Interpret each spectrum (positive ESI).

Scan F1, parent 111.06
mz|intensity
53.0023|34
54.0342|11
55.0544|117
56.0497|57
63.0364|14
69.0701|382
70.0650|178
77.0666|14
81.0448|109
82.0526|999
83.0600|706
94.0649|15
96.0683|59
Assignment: Unassigned. Retention 735 s.

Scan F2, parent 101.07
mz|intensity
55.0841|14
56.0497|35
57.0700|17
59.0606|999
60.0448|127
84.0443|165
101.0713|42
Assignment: Fragments with one fitting formula: 84.0443 C4H6NO+, 60.0448 C2H6NO+, 59.0606 C2H7N2+. Often a marker: 84.0443 (glutamate or glutamine fragment); isomers are possible. Retention 735 s.

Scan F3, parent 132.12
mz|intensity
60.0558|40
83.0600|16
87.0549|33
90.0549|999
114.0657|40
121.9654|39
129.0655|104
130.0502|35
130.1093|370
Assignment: Not annotated. Retention 736 s.

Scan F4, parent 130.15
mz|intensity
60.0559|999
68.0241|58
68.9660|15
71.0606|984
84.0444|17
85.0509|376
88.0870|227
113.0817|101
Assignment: Unassigned. Retention 738 s.

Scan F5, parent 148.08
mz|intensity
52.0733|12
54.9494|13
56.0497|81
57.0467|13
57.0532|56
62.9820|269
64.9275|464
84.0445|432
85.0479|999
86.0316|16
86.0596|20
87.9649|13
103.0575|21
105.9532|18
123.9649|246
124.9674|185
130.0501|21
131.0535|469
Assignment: Ion formula probably C5H11N2O3+. The selected precursor is its M+1 isotope peak. Retention 738 s.

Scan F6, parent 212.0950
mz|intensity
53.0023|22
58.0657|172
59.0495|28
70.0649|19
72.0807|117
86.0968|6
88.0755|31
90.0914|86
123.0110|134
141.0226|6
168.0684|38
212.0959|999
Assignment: Fragments with one fitting formula: 90.0914 C4H12NO+, 88.0755 C4H10NO+, 72.0807 C4H10N+, 70.0649 C4H8N+, 59.0495 C3H7O+. Retention 739 s.

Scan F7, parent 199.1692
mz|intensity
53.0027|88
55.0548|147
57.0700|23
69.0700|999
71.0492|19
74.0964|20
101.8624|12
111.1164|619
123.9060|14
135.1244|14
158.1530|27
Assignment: Fragments with one fitting formula: 111.1164 C8H15+, 69.0700 C5H9+. Retention 739 s.

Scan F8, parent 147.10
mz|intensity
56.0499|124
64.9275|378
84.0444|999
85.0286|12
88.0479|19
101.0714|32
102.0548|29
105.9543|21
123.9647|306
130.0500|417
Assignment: No annotation. Retention 740 s.

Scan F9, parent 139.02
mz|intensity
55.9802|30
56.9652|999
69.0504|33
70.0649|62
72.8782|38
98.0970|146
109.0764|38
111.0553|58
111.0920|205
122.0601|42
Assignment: Likely inorganic or metal-containing ion. This scan alone may not settle the call. Confidence 0.78. Retention 740 s.

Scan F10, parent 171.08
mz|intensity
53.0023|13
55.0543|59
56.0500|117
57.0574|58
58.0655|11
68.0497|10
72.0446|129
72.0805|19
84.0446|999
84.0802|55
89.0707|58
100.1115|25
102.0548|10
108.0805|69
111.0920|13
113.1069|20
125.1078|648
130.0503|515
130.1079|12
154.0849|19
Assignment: Fragments with one fitting formula: 108.0805 C7H10N+, 55.0543 C4H7+. Retention 740 s.

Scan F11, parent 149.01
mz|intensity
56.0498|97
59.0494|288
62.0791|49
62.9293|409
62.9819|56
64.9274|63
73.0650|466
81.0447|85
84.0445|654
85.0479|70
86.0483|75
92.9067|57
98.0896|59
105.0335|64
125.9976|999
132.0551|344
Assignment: Fragments with one fitting formula: 84.0445 C4H6NO+, 81.0447 C4H5N2+, 56.0498 C3H6N+. Often a marker: 84.0445 (glutamate or glutamine fragment); isomers are possible. Retention 740 s.

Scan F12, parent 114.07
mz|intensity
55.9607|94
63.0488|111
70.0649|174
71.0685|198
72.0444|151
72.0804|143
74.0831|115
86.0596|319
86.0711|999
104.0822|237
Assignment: No annotation. Retention 741 s.

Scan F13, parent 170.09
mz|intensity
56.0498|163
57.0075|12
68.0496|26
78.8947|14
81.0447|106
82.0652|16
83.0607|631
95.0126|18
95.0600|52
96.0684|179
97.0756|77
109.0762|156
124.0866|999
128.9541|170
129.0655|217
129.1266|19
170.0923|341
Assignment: Fragments with one fitting formula: 56.0498 C3H6N+. Retention 741 s.

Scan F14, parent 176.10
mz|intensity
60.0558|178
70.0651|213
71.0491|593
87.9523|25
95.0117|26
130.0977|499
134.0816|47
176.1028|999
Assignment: No confident match or formula. Retention 741 s.

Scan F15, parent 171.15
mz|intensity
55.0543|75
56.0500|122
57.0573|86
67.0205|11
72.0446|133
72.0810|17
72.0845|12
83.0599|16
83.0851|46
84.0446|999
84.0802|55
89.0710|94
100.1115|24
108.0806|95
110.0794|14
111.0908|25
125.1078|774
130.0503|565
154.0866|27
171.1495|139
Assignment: Fragments with one fitting formula: 125.1078 C7H13N2+, 89.0710 C3H9N2O+, 84.0446 C4H6NO+, 72.0446 C3H6NO+, 55.0543 C4H7+. Often a marker: 84.0446 (glutamate or glutamine fragment); isomers are possible. Retention 742 s.

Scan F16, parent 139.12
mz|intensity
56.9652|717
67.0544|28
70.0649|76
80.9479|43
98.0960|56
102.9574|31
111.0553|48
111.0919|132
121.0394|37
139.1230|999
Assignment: Unknown. Retention 742 s.

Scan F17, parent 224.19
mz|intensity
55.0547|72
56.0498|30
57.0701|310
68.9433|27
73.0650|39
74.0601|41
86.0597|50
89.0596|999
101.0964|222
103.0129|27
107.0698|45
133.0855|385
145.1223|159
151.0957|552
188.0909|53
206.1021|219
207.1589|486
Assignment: Not annotated. Retention 742 s.

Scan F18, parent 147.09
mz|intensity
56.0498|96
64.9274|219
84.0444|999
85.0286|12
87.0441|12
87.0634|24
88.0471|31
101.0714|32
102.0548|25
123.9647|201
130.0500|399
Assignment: Fragments with one fitting formula: 56.0498 C3H6N+. Retention 743 s.

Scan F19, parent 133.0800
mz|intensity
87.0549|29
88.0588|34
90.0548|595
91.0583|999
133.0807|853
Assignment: Ion formula C4H10N3O2+; adduct and structure open. The selected precursor is its M+1 isotope peak. Retention 744 s.

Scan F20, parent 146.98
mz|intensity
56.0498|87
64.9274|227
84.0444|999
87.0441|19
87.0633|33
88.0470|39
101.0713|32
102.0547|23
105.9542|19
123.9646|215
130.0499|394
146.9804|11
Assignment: No annotation. Retention 744 s.

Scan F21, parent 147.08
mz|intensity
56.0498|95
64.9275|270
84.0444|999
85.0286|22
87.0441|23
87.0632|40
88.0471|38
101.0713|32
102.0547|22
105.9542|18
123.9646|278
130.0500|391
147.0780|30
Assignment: Unassigned. Retention 745 s.

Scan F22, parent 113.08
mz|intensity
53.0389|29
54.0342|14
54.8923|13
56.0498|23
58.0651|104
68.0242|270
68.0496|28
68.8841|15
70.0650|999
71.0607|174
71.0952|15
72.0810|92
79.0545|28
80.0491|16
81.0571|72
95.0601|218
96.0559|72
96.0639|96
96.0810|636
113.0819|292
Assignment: Unassigned. Retention 746 s.

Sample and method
Organism or sample type: Homo sapiens
Acquired on: Q Exactive
Preparation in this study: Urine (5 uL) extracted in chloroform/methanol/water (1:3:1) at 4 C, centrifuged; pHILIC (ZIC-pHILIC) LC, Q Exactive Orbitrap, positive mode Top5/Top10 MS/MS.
Sample: material: urine; method: pHILIC, Q Exactive, positive mode MS/MS; smoking: NonSmoker; clinical group: resistant hypertension patients; extract: chloroform/methanol/water (1:3:1)
Study: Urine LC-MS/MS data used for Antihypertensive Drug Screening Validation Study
